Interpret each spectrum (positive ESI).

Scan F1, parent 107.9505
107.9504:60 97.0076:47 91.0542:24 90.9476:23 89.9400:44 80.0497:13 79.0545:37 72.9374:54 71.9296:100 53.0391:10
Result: Likely inorganic or metal-containing ion. It comes off at 1.2 min.

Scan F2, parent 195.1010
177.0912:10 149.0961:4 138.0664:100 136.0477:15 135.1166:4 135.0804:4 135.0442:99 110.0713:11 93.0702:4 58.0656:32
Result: C11H15O3+; most likely C11H14O3 as [M+H]+. No structure assigned. It comes off at 1.3 min.

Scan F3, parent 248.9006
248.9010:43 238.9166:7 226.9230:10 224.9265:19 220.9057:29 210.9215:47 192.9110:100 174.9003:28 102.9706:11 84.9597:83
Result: Likely inorganic or metal-containing ion. It comes off at 1.6 min.

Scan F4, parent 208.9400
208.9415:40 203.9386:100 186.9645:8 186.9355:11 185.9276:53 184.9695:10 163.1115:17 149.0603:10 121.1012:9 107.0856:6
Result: Likely inorganic or metal-containing ion. It comes off at 1.6 min.

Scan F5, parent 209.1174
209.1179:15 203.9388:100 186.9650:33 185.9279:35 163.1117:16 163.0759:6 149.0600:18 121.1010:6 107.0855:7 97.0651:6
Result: Tentative composition C12H17O3+. Some main peaks are unassigned, so the spectrum may be mixed. It comes off at 1.7 min.

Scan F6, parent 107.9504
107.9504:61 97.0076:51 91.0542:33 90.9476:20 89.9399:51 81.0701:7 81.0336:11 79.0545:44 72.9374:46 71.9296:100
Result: Likely inorganic or metal-containing ion. It comes off at 1.8 min.

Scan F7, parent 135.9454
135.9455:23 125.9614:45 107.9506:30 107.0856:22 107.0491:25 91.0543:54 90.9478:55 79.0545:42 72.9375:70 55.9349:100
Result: Likely inorganic or metal-containing ion. It comes off at 2.0 min.

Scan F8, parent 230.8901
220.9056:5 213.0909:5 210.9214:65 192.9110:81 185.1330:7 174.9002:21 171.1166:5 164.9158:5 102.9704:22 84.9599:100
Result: Likely inorganic or metal-containing ion. It comes off at 2.0 min.

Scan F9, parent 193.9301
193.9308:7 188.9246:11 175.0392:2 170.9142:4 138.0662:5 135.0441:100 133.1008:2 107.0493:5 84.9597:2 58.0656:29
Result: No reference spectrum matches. No confident formula. It comes off at 2.0 min.

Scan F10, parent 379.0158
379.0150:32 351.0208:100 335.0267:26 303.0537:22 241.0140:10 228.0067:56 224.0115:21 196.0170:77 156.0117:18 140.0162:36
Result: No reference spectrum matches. Ranked ion formulas (unconfirmed): C14H11N4O5S2+, score 0.12. Mass differences fit CO to 351.0208, CO2 to 335.0267. It comes off at 2.5 min.

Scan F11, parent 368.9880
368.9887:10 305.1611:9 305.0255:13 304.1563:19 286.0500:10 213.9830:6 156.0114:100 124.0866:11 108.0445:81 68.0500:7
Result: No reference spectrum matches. Ranked ion formulas (unconfirmed): C13H10ClN4O3S2+, score 0.14. Low-mass fragments fit 124.0866 C6H10N3+, 68.0500 C4H6N+. It comes off at 2.5 min.

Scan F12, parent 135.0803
135.0805:100[C9H11O+ precursor] 125.9610:20 107.0856:56[C8H11+ (loss of CO)] 107.0494:27[C7H7O+ (loss of C2H4)] 93.0700:34[C7H9+ (loss of C2H2O)] 91.0543:46[C7H7+ (loss of C2H4O)] 90.9478:27 79.0543:54[C6H7+ (loss of C3H4O)] 72.9375:43 55.9349:60
Result: The ion is C9H11O+. It comes off at 2.5 min.

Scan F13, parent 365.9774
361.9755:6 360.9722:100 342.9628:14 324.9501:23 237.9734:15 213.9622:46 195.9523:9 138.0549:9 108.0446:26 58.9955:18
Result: Likely inorganic or metal-containing ion. It comes off at 2.6 min.

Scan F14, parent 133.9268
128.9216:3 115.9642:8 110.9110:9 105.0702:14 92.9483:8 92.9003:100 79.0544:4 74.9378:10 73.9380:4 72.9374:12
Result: Likely inorganic or metal-containing ion. It comes off at 2.7 min.

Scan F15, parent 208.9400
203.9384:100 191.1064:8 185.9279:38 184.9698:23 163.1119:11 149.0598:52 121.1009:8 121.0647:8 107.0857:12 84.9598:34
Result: Likely inorganic or metal-containing ion. It comes off at 2.7 min.

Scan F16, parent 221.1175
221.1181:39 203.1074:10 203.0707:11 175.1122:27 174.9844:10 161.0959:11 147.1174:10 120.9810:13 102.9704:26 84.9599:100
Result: Reads as calcium adduct ion (CaC7H21N2O3+). It comes off at 2.8 min.

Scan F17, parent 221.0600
221.0591:100[C10H10ClN4+ precursor] 187.0936:3 186.0901:55[C10H10N4+•] 185.0823:19[C10H9N4+ (loss of HCl)] 170.0713:1 169.0636:2 159.0792:1 108.0682:6[C6H8N2+•] 107.0604:2
Result: Tentative composition C10H10ClN4+. A better scan would help confirm this. It comes off at 2.9 min.
Structure candidates for C10H9ClN4 [M+H]+, most likely first: 4-N-(6-chloropyridazin-3-yl)benzene-1,4-diamine, Nc1ccc(Nc2ccc(Cl)nn2)cc1 (0.15) | other (0.85)

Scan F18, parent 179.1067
179.1068:82[C11H15O2+ precursor] 174.9856:100 161.0961:22[C11H13O+ (loss of H2O)] 161.0597:45 156.9692:24 133.1014:82[C10H13+ (loss of CH2O2)] 133.0648:60[C9H9O+ (loss of C2H6O)] 119.0499:36[C8H7O+ (loss of C3H8O)] 105.0702:23[C8H9+ (loss of C3H6O2)] 91.0544:26[C7H7+ (loss of C4H8O2)]
Result: C11H15O2+; most likely C11H14O2 as [M+H]+. No structure assigned. It comes off at 3.0 min.

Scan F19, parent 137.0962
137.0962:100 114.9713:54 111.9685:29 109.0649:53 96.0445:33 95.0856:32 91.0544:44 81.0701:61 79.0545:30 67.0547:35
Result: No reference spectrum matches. No confident formula. Mass differences fit C2H4 to 109.0649, C2H2O to 95.0856, C2H6O to 91.0544. Low-mass fragments fit 109.0649 C7H9O+, 95.0856 C7H11+, 91.0544 C7H7+, 81.0701 C6H9+, 79.0545 C6H7+, 67.0547 C5H7+. It comes off at 3.3 min.

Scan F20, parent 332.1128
332.1129:100[C17H18NO6+ precursor] 323.7543:7 290.1028:38[C15H16NO5+ (loss of C2H2O)] 272.0924:26[C15H14NO4+ (loss of C2H4O2)] 228.1015:9[C14H14NO2+] 201.1146:34[C13H15NO+•] 194.1175:42 170.0815:9[C8H12NO3+] 162.0911:13[C10H12NO+] 142.0869:9[C7H12NO2+]
Result: The ion is C17H18NO6+. It comes off at 3.3 min.

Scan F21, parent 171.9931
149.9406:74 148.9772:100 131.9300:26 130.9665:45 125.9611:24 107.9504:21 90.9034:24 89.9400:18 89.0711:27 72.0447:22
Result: Likely inorganic or metal-containing ion. It comes off at 3.5 min.

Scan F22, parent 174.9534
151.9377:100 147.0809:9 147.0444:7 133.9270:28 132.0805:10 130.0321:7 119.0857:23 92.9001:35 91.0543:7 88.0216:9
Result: Likely inorganic or metal-containing ion. It comes off at 3.6 min.

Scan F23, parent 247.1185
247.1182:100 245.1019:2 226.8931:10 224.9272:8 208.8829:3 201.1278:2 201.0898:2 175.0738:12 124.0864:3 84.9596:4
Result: Tentative composition C11H19O6+. A better scan would help confirm this. It comes off at 3.7 min.

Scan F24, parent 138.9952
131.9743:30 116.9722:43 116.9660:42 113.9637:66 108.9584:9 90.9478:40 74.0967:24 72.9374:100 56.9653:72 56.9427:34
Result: Likely inorganic or metal-containing ion. It comes off at 3.7 min.

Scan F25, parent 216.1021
216.1021:100[C13H14NO2+ precursor] 199.1133:3 188.1073:26[C12H14NO+ (loss of CO)] 171.1167:5 169.1014:3 151.9375:15 143.0863:3[C11H11+ (loss of C2H3NO2)] 107.9782:2
Result: Tentative composition C13H14NO2+. It comes off at 3.9 min.

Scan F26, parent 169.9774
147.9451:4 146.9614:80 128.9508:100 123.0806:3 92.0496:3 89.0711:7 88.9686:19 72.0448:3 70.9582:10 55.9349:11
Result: Likely inorganic or metal-containing ion. It comes off at 3.9 min.

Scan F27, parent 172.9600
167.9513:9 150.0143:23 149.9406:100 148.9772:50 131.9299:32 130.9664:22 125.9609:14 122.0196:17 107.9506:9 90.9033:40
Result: Likely inorganic or metal-containing ion. It comes off at 4.0 min.

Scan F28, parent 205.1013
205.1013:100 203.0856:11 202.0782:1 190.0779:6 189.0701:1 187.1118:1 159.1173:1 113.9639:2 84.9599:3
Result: Tentative composition C16H13+. It comes off at 4.4 min.

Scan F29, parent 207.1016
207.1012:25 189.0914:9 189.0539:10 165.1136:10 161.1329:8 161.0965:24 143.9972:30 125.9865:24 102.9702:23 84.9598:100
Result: Reads as calcium adduct ion (CaC6H19N2O3+). It comes off at 4.5 min.

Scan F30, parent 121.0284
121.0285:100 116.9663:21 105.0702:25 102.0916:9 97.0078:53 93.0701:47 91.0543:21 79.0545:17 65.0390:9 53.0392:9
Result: Tentative composition C7H5O2+. It comes off at 5.0 min.

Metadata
Mass spectrometer: Q Exactive
Preparation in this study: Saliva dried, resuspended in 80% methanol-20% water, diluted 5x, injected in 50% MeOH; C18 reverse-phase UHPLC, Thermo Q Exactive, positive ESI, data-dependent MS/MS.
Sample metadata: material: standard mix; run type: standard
Dataset: SEED - Saliva Dataset
